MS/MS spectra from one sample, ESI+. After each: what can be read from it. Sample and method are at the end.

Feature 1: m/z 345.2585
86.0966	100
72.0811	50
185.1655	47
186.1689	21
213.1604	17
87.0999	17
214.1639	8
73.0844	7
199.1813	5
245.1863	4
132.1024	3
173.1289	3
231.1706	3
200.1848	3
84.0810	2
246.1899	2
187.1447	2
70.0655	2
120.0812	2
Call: Ion C17H34N3O4+, likely [M+H]+ of C17H33N3O4; structure open. The selected precursor is its M+1 isotope peak. tR 2.4 min.

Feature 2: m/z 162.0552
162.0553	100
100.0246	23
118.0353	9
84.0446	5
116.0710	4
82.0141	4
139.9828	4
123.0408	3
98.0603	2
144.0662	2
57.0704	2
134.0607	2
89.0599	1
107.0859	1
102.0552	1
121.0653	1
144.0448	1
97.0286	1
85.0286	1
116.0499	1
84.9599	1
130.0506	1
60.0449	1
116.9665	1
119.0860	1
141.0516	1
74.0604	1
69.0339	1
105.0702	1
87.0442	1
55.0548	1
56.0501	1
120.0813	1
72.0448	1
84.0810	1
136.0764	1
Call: Tentative composition C9H8NO2+. tR 2.4 min.

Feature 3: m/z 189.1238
72.0811	100	C4H10N+
86.0966	63	C5H12N+
147.0495	50
167.9775	35
84.0810	33	C5H10N+
121.9666	27
120.0812	26
84.0446	24	C4H6NO+
162.0551	22
148.0609	21
130.0504	21	C5H8NO3+ (C3H9N lost)
144.1024	21	C7H14NO2+ (CH3NO lost)
105.9633	21
156.0548	20
138.0442	19
143.1185	19	C7H15N2O+ (CH2O2 lost)
102.0552	18	C4H8NO2+ (C4H9NO lost)
139.9829	18
126.0918	18	C7H12NO+ (CH5NO2 lost)
133.0521	17
118.0866	16	C5H12NO2+ (C3H5NO lost)
189.1229	15	C8H17N2O3+ precursor
132.1026	14	C6H14NO2+ (C2H3NO lost)
130.0867	14	C6H12NO2+ (C2H5NO lost)
74.0603	14	C3H8NO+
129.1028	13	C6H13N2O+ (C2H4O2 lost)
131.0862	12
56.9653	11
124.0467	10
166.9879	10
148.0762	10
145.1016	10
137.0404	9
161.0964	9
114.0918	8	C6H12NO+ (C2H5NO2 lost)
87.0442	8	C4H7O2+
Call: Ion C8H17N2O3+, likely [M+H]+ of C8H16N2O3; structure open. tR 2.5 min.
Structure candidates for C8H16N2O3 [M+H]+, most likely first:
  0.07 Gly-Ile, CCC(C)C(NC(=O)CN)C(=O)O
  0.04 Ala-Val, CC(N)C(=O)NC(C(=O)O)C(C)C
  0.89 not listed

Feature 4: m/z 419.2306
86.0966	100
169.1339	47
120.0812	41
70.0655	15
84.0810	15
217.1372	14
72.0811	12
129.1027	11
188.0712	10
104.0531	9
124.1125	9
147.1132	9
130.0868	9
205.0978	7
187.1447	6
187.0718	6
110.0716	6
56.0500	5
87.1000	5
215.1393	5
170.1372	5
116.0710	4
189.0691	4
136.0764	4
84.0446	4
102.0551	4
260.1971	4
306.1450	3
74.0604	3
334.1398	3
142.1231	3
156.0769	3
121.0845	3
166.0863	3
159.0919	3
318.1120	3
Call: Low-mass fragments fit 169.1339 C9H17N2O+, 147.1132 C6H15N2O2+, 130.0868 C6H12NO2+, 129.1027 C6H13N2O+, 124.1125 C8H14N+, 120.0812 C8H10N+, 110.0716 C5H8N3+, 86.0966 C5H12N+, 84.0810 C5H10N+, 72.0811 C4H10N+, 70.0655 C4H8N+, 56.0500 C3H6N+. Often a marker: 120.0812 (phenylalanine immonium), 86.0966 (leucine or isoleucine immonium), 84.0810 (lysine or pipecolate immonium); isomers are possible. tR 2.5 min.

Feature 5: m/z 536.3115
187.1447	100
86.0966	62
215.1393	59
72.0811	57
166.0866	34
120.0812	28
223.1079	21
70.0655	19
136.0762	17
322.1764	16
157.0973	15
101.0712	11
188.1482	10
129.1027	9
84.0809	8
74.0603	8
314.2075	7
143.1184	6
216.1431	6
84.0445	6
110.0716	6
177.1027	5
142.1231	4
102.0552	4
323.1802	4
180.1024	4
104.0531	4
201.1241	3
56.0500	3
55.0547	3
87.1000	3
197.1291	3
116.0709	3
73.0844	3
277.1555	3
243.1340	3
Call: Low-mass fragments fit 157.0973 C7H13N2O2+, 143.1184 C7H15N2O+, 136.0762 C8H10NO+, 129.1027 C6H13N2O+, 120.0812 C8H10N+, 110.0716 C5H8N3+, 101.0712 C4H9N2O+, 86.0966 C5H12N+, 84.0809 C5H10N+, 84.0445 C4H6NO+, 74.0603 C3H8NO+, 72.0811 C4H10N+, 70.0655 C4H8N+. Often a marker: 136.0762 (tyrosine immonium), 120.0812 (phenylalanine immonium), 70.0655 (proline immonium); isomers are possible. tR 2.6 min.

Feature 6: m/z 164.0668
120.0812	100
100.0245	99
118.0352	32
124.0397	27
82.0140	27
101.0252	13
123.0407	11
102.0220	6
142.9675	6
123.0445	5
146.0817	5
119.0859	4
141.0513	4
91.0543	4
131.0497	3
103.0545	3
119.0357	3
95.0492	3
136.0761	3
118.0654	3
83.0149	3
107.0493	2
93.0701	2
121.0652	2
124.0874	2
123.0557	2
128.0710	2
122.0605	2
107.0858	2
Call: No confident match or formula. tR 2.7 min.

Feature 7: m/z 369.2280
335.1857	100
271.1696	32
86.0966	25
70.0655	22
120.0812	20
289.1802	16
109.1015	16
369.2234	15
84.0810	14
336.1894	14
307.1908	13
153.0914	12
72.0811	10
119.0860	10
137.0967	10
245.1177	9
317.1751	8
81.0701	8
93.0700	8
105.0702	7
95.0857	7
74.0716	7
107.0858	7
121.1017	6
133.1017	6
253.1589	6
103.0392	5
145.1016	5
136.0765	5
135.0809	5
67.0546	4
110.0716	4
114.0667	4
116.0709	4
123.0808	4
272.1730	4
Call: Low-mass fragments fit 153.0914 C9H13O2+, 137.0967 C9H13O+, 133.1017 C10H13+, 121.1017 C9H13+, 120.0812 C8H10N+, 119.0860 C9H11+, 109.1015 C8H13+, 107.0858 C8H11+, 105.0702 C8H9+, 95.0857 C7H11+, 93.0700 C7H9+, 86.0966 C5H12N+, 84.0810 C5H10N+, 81.0701 C6H9+, 74.0716 C2H8N3+, 72.0811 C4H10N+, 70.0655 C4H8N+. Often a marker: 120.0812 (phenylalanine immonium), 86.0966 (leucine or isoleucine immonium), 70.0655 (proline immonium); isomers are possible. tR 2.7 min.

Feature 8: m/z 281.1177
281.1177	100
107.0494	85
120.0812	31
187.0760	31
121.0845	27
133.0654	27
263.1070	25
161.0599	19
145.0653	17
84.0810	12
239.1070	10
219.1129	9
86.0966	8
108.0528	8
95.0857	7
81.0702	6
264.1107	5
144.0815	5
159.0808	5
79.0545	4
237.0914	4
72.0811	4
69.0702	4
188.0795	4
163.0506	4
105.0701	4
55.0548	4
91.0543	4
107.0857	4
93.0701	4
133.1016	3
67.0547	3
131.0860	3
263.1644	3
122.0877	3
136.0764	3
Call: Mass differences fit H2O to 263.1070, C2H2O to 239.1070. Low-mass fragments fit 144.0815 C10H10N+, 120.0812 C8H10N+, 107.0494 C7H7O+, 95.0857 C7H11+, 86.0966 C5H12N+, 84.0810 C5H10N+, 81.0702 C6H9+, 79.0545 C6H7+, 72.0811 C4H10N+, 69.0702 C5H9+. Often a marker: 120.0812 (phenylalanine immonium); isomers are possible. tR 2.8 min.

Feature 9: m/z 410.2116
120.0812	100	C8H10N+
219.1495	44	C13H19N2O+
72.0811	33	C4H10N+
86.0966	29	C5H12N+
203.1187	27	C12H15N2O+
217.1372	22	C10H21N2OS+
70.0655	20	C4H8N+
104.0530	19	C4H10NS+
251.1214	17	C13H19N2OS+
247.1444	12	C14H19N2O2+
132.0813	11	C9H10N+
172.1158	9	C9H18NS+
166.0866	9	C9H12NO2+
84.0810	9	C5H10N+
216.1134	7	C12H14N3O+
187.0873	6	C11H11N2O+
263.1410	6
244.1086	5	C13H14N3O2+
158.0968	5	C11H12N+
56.0500	5	C3H6N+
245.1319	5	C11H21N2O2S+
110.0716	4	C5H8N3+
114.0665	4	C4H8N3O+
85.0398	4	C3H5N2O+
204.1218	4
217.1169	4
188.0906	4
279.1164	4
107.0857	4
93.0701	3
159.0920	3
218.1406	3
81.0701	3
69.0703	3
279.1705	3
116.0710	3
Call: [M+H]+ of C20H31N3O4S; a weak lead is Leu-Met-Phe, CSCCC(NC(=O)C(N)CC(C)C)C(=O)NC(Cc1ccccc1)C(=O)O or something close to it. This scan alone may not settle the call. tR 2.8 min.

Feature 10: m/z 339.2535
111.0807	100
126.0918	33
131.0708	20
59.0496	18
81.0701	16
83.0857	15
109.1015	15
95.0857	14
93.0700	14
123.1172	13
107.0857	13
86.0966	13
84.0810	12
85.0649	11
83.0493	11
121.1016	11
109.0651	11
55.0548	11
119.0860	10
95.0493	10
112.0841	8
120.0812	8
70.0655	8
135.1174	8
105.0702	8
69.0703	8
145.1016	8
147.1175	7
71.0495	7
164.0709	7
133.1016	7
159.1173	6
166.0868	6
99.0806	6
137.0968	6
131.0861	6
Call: Low-mass fragments fit 147.1175 C11H15+, 137.0968 C9H13O+, 135.1174 C10H15+, 133.1016 C10H13+, 131.0861 C10H11+, 131.0708 C6H11O3+, 126.0918 C7H12NO+, 123.1172 C9H15+, 121.1016 C9H13+, 120.0812 C8H10N+, 119.0860 C9H11+, 111.0807 C7H11O+, 109.1015 C8H13+, 109.0651 C7H9O+, 107.0857 C8H11+, 105.0702 C8H9+, 99.0806 C6H11O+, 95.0857 C7H11+, 95.0493 C6H7O+, 93.0700 C7H9+, 86.0966 C5H12N+, 85.0649 C5H9O+, 84.0810 C5H10N+, 83.0857 C6H11+, 83.0493 C5H7O+, 81.0701 C6H9+, 71.0495 C4H7O+, 70.0655 C4H8N+, 69.0703 C5H9+, 59.0496 C3H7O+, 55.0548 C4H7+. tR 2.9 min.

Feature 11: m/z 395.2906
72.0811	100	C4H10N+
86.0966	96	C5H12N+
377.2805	64	C22H37N2O3+ (H2O lost)
84.0810	59	C5H10N+
359.2696	59	C22H35N2O2+ (2 H2O lost)
70.0655	57	C4H8N+
395.2905	57	C22H39N2O4+ precursor
120.0812	53	C8H10N+
95.0856	40	C7H11+
110.0716	38
81.0701	37	C6H9+
114.0665	33
93.0700	32	C7H9+
121.1016	29	C9H13+
342.2433	27	C22H32NO2+ (2 H2O + NH3 lost)
271.1696	26
79.0545	23	C6H7+
67.0546	23	C5H7+
109.0650	23	C7H9O+
107.0858	21	C8H11+
131.0861	20	C10H11+
69.0702	20	C5H9+
378.2847	20
105.0702	19	C8H9+
109.1015	18	C8H13+
253.1588	18
95.0493	18	C6H7O+
119.0860	17	C9H11+
130.0867	17	C6H12NO2+
147.0810	16	C10H11O+
215.1068	16	C14H15O2+
91.0543	15	C7H7+
116.0709	15	C5H10NO2+
243.1747	15
145.1018	14	C11H13+
377.2440	14
Call: Ion C22H39N2O4+, likely [M+H]+ of C22H38N2O4; structure open. This scan alone may not settle the call. tR 2.9 min.

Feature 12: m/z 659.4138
86.0966	100	C5H12N+
70.0655	48	C4H8N+
261.1601	40	C15H21N2O2+
187.1084	31	C8H15N2O3+
233.1651	31	C14H21N2O+
72.0811	29	C4H10N+
120.0812	25	C8H10N+
172.0720	25	C6H10N3O3+
360.2288	22	C20H30N3O3+
136.0763	13	C8H10NO+
84.0810	10	C5H10N+
127.0506	9	C5H7N2O2+
129.1027	7	C6H13N2O+
320.1608	7	C16H22N3O4+
240.1342	7	C11H18N3O3+
228.1348	6	C10H18N3O3+
101.0712	6	C4H9N2O+
147.1133	6	C6H15N2O2+
155.0455	6	C6H7N2O3+
262.1639	6
180.1024	6	C10H14NO2+
183.1133	6	C9H15N2O2+
217.0823	5	C8H13N2O5+
84.0446	5	C4H6NO+
130.0868	5	C6H12NO2+
285.1559	5	C12H21N4O4+
87.1000	5
201.1242	5	C9H17N2O3+
185.1655	4	C10H21N2O+
102.0553	4	C4H8NO2+
183.1497	4	C10H19N2O+
110.0716	4	C5H8N3+
116.0709	4	C5H10NO2+
242.1501	4	C11H20N3O3+
361.2319	4
199.1813	4
Call: Ion C34H55N6O7+, likely [M+H]+ of C34H54N6O7; structure open. This scan alone may not settle the call. tR 3.0 min.

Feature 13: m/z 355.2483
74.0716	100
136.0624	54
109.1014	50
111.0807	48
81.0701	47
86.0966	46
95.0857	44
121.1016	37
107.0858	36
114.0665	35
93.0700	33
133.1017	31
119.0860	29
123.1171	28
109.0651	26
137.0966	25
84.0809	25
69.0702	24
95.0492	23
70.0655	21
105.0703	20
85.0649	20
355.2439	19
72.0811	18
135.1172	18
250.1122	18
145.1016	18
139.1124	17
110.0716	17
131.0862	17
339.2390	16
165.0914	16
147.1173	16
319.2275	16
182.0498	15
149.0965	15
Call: Mass differences fit 2 H2O to 319.2275. Low-mass fragments fit 149.0965 C10H13O+, 147.1173 C11H15+, 145.1016 C11H13+, 139.1124 C9H15O+, 137.0966 C9H13O+, 136.0624 C5H6N5+, 135.1172 C10H15+, 133.1017 C10H13+, 131.0862 C10H11+, 123.1171 C9H15+, 121.1016 C9H13+, 119.0860 C9H11+, 114.0665 C4H8N3O+, 111.0807 C7H11O+, 110.0716 C5H8N3+, 109.1014 C8H13+, 109.0651 C7H9O+, 107.0858 C8H11+, 105.0703 C8H9+, 95.0857 C7H11+, 95.0492 C6H7O+, 93.0700 C7H9+, 86.0966 C5H12N+, 85.0649 C5H9O+, 84.0809 C5H10N+, 81.0701 C6H9+, 74.0716 C2H8N3+, 72.0811 C4H10N+, 70.0655 C4H8N+, 69.0702 C5H9+. Often a marker: 136.0624 (protonated adenine), 110.0716 (histidine immonium), 86.0966 (leucine or isoleucine immonium); isomers are possible. tR 3.0 min.

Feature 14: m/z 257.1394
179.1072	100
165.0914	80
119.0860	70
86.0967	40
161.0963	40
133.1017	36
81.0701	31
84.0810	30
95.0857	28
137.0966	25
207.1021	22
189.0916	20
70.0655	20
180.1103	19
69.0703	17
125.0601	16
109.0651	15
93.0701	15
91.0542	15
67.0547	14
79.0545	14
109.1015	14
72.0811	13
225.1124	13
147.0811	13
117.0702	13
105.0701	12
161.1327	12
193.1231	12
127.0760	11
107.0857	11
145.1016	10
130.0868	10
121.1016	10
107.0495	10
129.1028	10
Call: Mass differences fit CH4O to 225.1124, CH2O2 + H2O to 193.1231, C6H10O5 to 95.0857. Low-mass fragments fit 137.0966 C9H13O+, 133.1017 C10H13+, 129.1028 C6H13N2O+, 127.0760 C7H11O2+, 125.0601 C7H9O2+, 121.1016 C9H13+, 119.0860 C9H11+, 109.1015 C8H13+, 109.0651 C7H9O+, 107.0857 C8H11+, 107.0495 C7H7O+, 105.0701 C8H9+, 95.0857 C7H11+, 93.0701 C7H9+, 91.0542 C7H7+, 86.0967 C5H12N+, 84.0810 C5H10N+, 81.0701 C6H9+, 79.0545 C6H7+, 72.0811 C4H10N+, 70.0655 C4H8N+, 69.0703 C5H9+, 67.0547 C5H7+. Often a marker: 86.0967 (leucine or isoleucine immonium), 84.0810 (lysine or pipecolate immonium), 70.0655 (proline immonium); isomers are possible. tR 3.0 min.

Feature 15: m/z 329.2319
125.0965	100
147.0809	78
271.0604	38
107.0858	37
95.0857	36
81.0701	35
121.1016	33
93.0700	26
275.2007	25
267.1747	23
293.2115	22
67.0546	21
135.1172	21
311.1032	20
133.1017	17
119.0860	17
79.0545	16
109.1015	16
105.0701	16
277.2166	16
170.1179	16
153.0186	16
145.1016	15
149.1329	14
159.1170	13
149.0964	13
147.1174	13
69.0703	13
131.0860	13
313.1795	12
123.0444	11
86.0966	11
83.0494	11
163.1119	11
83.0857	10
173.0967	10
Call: Mass differences fit 2 H2O to 293.2115, 3 H2O to 275.2007. Low-mass fragments fit 159.1170 C12H15+, 149.1329 C11H17+, 147.1174 C11H15+, 145.1016 C11H13+, 135.1172 C10H15+, 133.1017 C10H13+, 131.0860 C10H11+, 125.0965 C8H13O+, 123.0444 C7H7O2+, 121.1016 C9H13+, 119.0860 C9H11+, 109.1015 C8H13+, 107.0858 C8H11+, 105.0701 C8H9+, 95.0857 C7H11+, 93.0700 C7H9+, 86.0966 C5H12N+, 83.0857 C6H11+, 83.0494 C5H7O+, 81.0701 C6H9+, 79.0545 C6H7+, 69.0703 C5H9+, 67.0546 C5H7+. tR 3.0 min.

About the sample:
Source: Mus musculus
MS platform: Q-Exactive
Sample: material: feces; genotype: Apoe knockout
Title: ApoEKO IHC mousegut
Accession: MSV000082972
